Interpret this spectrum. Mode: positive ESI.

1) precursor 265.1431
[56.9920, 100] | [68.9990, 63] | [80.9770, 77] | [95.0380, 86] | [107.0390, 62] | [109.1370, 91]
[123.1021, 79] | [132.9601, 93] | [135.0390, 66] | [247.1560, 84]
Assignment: Ion formula probably C15H21O4+. A better scan would help confirm this. Some main peaks are unassigned, so the spectrum may be mixed. Retention 14.1 min.

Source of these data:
Organism or sample type: Homo sapiens
Mass spectrometer: Orbitrap Eclipse
Preparation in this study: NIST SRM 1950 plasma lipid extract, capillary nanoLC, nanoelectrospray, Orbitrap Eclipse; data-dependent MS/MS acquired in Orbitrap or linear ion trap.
Study design: Lipidomics of NIST SRM 1950 reference plasma was used to test a capillary LC/nanoelectrospray method on an Orbitrap Tribrid instrument. MS/MS acquisition in the Orbitrap analyzer was compared with acquisition in the quadrupole linear ion trap (QLT), each in triplicate.
Sample: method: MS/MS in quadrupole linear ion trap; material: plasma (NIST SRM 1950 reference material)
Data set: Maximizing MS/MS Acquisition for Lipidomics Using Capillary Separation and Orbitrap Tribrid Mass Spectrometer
